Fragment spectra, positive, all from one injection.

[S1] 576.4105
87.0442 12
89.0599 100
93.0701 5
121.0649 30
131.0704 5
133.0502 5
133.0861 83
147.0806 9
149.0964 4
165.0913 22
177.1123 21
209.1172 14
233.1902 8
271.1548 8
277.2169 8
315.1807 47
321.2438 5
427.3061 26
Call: Tentatively CCCCCCCCc1ccc(OCCOCCOCCOCCOCCOCCOCCOCCO)cc1 or a related isomer (C30H54O9, [M+NH4]+). Eluted at 10.1 min.
Ranked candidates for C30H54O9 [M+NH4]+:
  13% Anapoe-X-114, CC(C)(C)CC(C)(C)c1ccc(OCCOCCOCCOCCOCCOCCOCCOCCO)cc1
  9% CCCCCCCCc1ccc(OCCOCCOCCOCCOCCOCCOCCOCCO)cc1
  78% something else

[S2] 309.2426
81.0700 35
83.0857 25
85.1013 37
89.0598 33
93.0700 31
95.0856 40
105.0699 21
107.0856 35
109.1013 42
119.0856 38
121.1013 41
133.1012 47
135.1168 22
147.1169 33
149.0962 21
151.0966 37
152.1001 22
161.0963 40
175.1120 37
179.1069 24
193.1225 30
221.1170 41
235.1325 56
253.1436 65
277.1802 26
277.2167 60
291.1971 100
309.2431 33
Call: Mass differences fit CH4O to 277.2167. Best ion formula, uncertain: C19H33O3+. Eluted at 10.2 min.

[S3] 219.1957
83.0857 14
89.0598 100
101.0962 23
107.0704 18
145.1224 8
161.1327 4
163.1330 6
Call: Tentatively 1-[2-(2-butoxyethoxy)ethoxy]butane, CCCCOCCOCCOCCCC or a related isomer (C12H26O3, [M+H]+). Likely class: Organooxygen compounds. Eluted at 10.0 min.

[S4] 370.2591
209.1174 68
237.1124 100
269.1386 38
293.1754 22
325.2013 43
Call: Mass differences fit C2H7N to 325.2013. Best ion formula, uncertain: C20H36NO5+. Eluted at 10.2 min.

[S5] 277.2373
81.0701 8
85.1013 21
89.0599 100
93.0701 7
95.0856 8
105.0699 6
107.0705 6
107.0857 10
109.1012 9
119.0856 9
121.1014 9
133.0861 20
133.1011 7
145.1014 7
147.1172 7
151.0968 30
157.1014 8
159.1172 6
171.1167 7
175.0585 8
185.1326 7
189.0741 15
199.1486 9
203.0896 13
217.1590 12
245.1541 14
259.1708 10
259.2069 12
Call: Likely formula C15H32O4 ([M+H]+, ion C15H33O4+). This scan alone may not settle the call. Eluted at 10.1 min.
Ranked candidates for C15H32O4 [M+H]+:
  40% 2-[2-(2-nonoxyethoxy)ethoxy]ethanol, CCCCCCCCCOCCOCCOCCO
  60% something else

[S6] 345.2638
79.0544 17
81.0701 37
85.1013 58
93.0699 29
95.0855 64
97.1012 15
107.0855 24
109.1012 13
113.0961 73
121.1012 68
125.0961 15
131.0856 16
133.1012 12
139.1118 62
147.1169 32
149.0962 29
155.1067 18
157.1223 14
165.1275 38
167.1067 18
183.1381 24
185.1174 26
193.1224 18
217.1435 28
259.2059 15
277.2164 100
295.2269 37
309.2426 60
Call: Mass differences fit 2 H2O to 309.2426. Tentatively the lipid FA 18:1;O3 methyl ester (C19H36O5, [M+H]+). Eluted at 10.1 min.

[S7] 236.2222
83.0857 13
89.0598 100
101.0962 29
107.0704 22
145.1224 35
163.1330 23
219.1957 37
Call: Mass differences fit NH3 to 219.1957. Likely 1-[2-(2-butoxyethoxy)ethoxy]butane, CCCCOCCOCCOCCCC (C12H26O3, [M+NH4]+). Likely class: Organooxygen compounds. Eluted at 10.0 min.
Ranked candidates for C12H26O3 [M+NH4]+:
  80% 1-[2-(2-butoxyethoxy)ethoxy]butane, CCCCOCCOCCOCCCC
  20% something else

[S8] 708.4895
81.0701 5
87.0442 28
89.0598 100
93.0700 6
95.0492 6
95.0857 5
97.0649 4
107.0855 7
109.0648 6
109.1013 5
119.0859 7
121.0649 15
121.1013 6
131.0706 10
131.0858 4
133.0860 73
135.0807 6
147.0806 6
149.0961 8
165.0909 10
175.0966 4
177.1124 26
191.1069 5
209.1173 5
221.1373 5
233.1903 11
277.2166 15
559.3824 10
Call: [M+NH4]+ of C36H66O12; best candidate, uncertain: Octoxynol-11, CC(C)(C)CC(C)(C)c1ccc(OCCOCCOCCOCCOCCOCCOCCOCCOCCOCCOCCO)cc1. Eluted at 10.1 min.
Ranked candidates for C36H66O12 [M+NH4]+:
  55% Octoxynol-11, CC(C)(C)CC(C)(C)c1ccc(OCCOCCOCCOCCOCCOCCOCCOCCOCCOCCOCCO)cc1
  8% CCCCCCCCc1ccc(OCCOCCOCCOCCOCCOCCOCCOCCOCCOCCOCCO)cc1
  37% something else

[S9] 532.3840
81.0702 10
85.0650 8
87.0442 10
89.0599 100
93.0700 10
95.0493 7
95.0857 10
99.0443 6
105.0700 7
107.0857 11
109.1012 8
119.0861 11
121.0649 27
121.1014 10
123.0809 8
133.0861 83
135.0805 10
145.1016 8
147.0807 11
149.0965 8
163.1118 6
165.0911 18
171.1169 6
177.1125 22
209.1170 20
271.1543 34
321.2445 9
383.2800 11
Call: Tentatively CC(C)(C)CC(C)(C)c1ccc(OCCOCCOCCOCCOCCOCCOCCO)cc1 or a related isomer (C28H50O8, [M+NH4]+). Likely class: Benzene and substituted derivatives. Eluted at 10.1 min.
Ranked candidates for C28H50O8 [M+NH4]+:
  27% CC(C)(C)CC(C)(C)c1ccc(OCCOCCOCCOCCOCCOCCOCCO)cc1
  8% CCCCCCCCc1ccc(OCCOCCOCCOCCOCCOCCOCCO)cc1
  65% something else

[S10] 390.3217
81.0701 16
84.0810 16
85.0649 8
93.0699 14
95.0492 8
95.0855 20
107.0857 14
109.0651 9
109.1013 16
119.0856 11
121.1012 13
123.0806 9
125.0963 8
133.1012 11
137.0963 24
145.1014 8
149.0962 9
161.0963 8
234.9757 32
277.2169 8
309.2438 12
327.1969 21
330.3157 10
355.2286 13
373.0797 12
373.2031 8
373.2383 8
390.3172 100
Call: Small ions: 137.0963 C9H13O+, 95.0855 C7H11+, 84.0810 C5H10N+. Formula: undetermined. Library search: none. Eluted at 10.2 min.

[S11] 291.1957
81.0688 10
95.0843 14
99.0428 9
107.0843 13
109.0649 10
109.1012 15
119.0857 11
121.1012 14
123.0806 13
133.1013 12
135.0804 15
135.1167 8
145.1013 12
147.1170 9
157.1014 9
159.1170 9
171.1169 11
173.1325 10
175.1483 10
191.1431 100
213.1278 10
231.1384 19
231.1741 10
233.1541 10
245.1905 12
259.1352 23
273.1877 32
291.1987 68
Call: Mass differences fit CH2O2 to 245.1905. Small ions: 135.0804 C9H11O+, 121.1012 C9H13+, 109.1012 C8H13+. Formula: undetermined. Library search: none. Eluted at 10.0 min.

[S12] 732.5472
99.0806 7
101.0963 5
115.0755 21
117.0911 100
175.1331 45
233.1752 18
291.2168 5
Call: [M+NH4]+ of C36H74O13; best candidate, uncertain: PPG (12), CC(O)COC(C)COC(C)COC(C)COC(C)COC(C)COC(C)COC(C)COC(C)COC(C)COC(C)COC(C)CO. Likely class: Organooxygen compounds. Eluted at 9.9 min.
Ranked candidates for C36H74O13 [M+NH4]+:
  68% PPG (12), CC(O)COC(C)COC(C)COC(C)COC(C)COC(C)COC(C)COC(C)COC(C)COC(C)COC(C)COC(C)CO
  5% OCCCOCCCOCCCOCCCOCCCOCCCOCCCOCCCOCCCOCCCOCCCOCCCO
  27% something else

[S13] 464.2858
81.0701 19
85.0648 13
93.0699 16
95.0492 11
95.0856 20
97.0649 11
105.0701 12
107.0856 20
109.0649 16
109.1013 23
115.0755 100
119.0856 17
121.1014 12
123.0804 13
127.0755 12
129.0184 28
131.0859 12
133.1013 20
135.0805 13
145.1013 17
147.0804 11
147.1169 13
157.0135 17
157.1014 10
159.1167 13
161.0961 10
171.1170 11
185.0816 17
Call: Best ion formula, uncertain: C22H42NO9+. Eluted at 10.1 min.

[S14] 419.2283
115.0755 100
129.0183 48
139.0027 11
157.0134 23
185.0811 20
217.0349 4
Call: Tentatively CCCCOC(=O)COC(=O)CC(O)(CC(=O)OCCCC)C(=O)OCCCC or a related isomer (C20H34O9, [M+H]+). Likely class: Carboxylic acids and derivatives. Eluted at 10.0 min.

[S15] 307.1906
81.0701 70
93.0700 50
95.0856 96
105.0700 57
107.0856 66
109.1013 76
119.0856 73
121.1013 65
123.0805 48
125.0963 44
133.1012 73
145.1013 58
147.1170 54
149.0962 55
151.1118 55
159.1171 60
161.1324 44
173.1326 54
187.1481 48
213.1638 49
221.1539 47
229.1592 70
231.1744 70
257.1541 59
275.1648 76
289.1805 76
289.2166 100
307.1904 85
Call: Mass differences fit H2O to 289.1805, CH4O to 275.1648, C6H10O4 to 161.1324. Ion formula C18H27O4+; adduct and structure open. Eluted at 9.9 min.

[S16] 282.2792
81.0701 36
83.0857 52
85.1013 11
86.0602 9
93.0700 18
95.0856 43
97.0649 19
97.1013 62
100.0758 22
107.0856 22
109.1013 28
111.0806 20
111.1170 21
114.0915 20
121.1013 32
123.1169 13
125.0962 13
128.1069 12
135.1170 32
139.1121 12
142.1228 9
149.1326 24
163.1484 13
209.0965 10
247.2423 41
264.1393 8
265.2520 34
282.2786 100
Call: Mass differences fit NH3 to 265.2520, H2O + NH3 to 247.2423. Tentatively the lipid FA 18:1 amide (C18H35NO, [M+H]+). Eluted at 10.3 min.

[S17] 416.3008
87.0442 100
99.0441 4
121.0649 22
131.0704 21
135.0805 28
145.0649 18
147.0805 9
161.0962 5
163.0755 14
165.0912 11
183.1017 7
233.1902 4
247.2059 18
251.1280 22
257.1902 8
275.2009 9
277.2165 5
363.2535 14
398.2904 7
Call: Best ion formula, uncertain: C22H42NO6+. Eluted at 10.3 min.

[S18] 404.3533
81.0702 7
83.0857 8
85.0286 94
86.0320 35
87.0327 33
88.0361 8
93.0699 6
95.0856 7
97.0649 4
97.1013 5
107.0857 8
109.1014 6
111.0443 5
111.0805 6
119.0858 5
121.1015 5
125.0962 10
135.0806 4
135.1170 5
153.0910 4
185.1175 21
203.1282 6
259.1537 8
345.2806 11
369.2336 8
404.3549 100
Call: Mass differences fit C3H9N to 345.2806. Small ions: 125.0962 C8H13O+, 85.0286 C4H5O2+, 83.0857 C6H11+. Formula: undetermined. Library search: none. Eluted at 10.1 min.

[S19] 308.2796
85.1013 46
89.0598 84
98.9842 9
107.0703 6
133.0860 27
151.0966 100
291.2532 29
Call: Mass differences fit NH3 to 291.2532. Tentatively 2-[2-(2-decoxyethoxy)ethoxy]ethanol, CCCCCCCCCCOCCOCCOCCO or a related isomer (C16H34O4, [M+NH4]+). Likely class: Organooxygen compounds. Eluted at 10.3 min.
Ranked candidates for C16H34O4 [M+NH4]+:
  56% 2-[2-(2-decoxyethoxy)ethoxy]ethanol, CCCCCCCCCCOCCOCCOCCO
  11% 2-[2-[2-(8-methylnonoxy)ethoxy]ethoxy]ethanol, CC(C)CCCCCCCOCCOCCOCCO
  33% something else

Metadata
Source given for the study: environmental samples
Instrument: Q Exactive
Study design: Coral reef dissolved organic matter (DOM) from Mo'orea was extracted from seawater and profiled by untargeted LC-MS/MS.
Setting: coral reef, Mo'orea
Method: Q Exactive LC-MS/MS, PPL extract
Material: seawater DOM (PPL extract)
Study: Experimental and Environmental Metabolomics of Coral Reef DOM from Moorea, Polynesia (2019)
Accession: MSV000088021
